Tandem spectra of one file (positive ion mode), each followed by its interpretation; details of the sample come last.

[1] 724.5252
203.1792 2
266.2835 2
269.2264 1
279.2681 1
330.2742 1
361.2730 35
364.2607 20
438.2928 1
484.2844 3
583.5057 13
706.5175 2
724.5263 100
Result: Tentatively the lipid PE O-36:5 (C41H74NO7P, [M+H]+). Retention time: 6.7 min.
Assigned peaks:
724.5263: precursor
706.5175: C41H73NO6P+ loss of H2O
583.5057: C39H67O3+
484.2844: C25H43NO6P+
364.2607: C18H39NO4P+
361.2730: C23H37O3+
269.2264: C20H29+
266.2835: C18H36N+
203.1792: C15H23+

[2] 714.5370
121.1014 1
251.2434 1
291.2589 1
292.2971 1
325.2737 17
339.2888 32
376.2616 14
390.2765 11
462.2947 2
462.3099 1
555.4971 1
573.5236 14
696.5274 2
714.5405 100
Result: Best ion formula, uncertain: C40H77NO7P+. Retention time: 6.8 min.
Assigned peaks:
714.5405: precursor
573.5236: C38H69O3+
462.2947: C23H45NO6P+
339.2888: C21H39O3+
325.2737: C20H37O3+

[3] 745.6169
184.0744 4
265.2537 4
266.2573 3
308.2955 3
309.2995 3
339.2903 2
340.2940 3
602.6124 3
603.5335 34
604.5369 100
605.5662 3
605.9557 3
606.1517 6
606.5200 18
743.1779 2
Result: Best ion formula, uncertain: C42H86N2O6P+. Retention time: 6.9 min.

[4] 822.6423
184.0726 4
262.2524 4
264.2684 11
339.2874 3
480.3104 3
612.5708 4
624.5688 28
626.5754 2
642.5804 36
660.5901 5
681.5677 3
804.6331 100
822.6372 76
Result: Mass differences fit H2O to 804.6331, C6H12O6 to 642.5804. No confident formula. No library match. Retention time: 6.9 min.

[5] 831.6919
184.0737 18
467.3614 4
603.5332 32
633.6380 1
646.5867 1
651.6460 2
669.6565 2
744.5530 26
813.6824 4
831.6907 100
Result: Best ion formula, uncertain: C47H96N2O7P+. Retention time: 6.9 min.

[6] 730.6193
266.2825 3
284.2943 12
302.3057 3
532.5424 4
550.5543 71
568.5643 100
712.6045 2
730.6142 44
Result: Probably HexCer 36:0;O2, C42H83NO8, as [M+H]+. Retention time: 7.0 min.
Assigned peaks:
730.6142: precursor
568.5643: C36H74NO3+
550.5543: C36H72NO2+
532.5424: C36H70NO+
284.2943: C18H38NO+

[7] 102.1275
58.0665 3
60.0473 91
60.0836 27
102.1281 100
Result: Best ion formula, uncertain: C6H16N+. Retention time: 7.0 min.

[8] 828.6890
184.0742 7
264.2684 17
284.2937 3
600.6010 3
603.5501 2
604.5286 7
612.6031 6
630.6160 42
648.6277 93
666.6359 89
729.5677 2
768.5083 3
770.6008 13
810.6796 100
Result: Tentatively the lipid HexCer 42:1;O3 (C48H93NO9, [M+H]+). Retention time: 7.0 min.
Assigned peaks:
810.6796: C48H92NO8+ loss of H2O
666.6359: C42H84NO4+
648.6277: C42H82NO3+
630.6160: C42H80NO2+
264.2684: C18H34N+

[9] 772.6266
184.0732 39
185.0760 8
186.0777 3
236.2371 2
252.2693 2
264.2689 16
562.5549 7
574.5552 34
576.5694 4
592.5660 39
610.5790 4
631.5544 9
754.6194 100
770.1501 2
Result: Mass differences fit H2O to 754.6194, C6H12O6 to 592.5660. No confident formula. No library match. Retention time: 7.2 min.

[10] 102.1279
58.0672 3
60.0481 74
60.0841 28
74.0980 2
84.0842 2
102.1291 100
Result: Best ion formula, uncertain: C6H16N+. Retention time: 7.5 min.

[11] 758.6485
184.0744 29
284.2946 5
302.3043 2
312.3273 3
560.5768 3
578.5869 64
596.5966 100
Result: Probably HexCer 38:0;O2, C44H87NO8, as [M+H]+. Retention time: 7.5 min.
Assigned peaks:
596.5966: C38H78NO3+
578.5869: C38H76NO2+
284.2946: C18H38NO+
184.0744: C12H10NO+

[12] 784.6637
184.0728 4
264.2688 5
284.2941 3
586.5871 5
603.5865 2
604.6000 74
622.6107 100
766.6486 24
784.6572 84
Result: Mass differences fit C6H10O5 to 622.6107, C6H12O6 to 604.6000. No confident formula. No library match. Retention time: 7.6 min.

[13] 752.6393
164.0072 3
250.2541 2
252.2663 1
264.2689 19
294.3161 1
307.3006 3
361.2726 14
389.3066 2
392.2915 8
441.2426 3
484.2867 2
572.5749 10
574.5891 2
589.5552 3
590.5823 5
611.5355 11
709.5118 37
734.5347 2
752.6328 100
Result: The ion is C45H86NO7+. Another ion of the same compound would help confirm this. Retention time: 7.6 min.

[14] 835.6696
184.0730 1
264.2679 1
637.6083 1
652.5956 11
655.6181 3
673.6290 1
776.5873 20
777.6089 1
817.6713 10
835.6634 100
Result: The ion is C47H93N2NaO6P+. Retention time: 7.6 min.

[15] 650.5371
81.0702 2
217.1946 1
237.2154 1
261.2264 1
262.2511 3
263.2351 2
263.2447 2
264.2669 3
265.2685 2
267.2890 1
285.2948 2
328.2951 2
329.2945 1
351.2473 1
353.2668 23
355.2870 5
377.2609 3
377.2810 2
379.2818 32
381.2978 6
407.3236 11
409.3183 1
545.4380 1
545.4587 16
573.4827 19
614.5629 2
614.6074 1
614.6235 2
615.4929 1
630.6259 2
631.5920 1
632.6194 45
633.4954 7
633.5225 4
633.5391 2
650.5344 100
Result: Best ion formula, uncertain: C39H72NO6+. This scan alone may not settle the call. Retention time: 7.6 min.
Assigned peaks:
650.5344: precursor
381.2978: C23H41O4+
379.2818: C23H39O4+
355.2870: C24H37NO+•
353.2668: C21H37O4+
264.2669: C18H34N+
263.2351: C18H31O+

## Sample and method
Organism: Mus musculus
Study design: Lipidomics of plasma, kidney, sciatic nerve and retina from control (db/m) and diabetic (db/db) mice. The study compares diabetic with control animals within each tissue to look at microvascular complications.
Health: control
Material: sciatic nerve
Genotype: db/m
Enos background: +/+
Project: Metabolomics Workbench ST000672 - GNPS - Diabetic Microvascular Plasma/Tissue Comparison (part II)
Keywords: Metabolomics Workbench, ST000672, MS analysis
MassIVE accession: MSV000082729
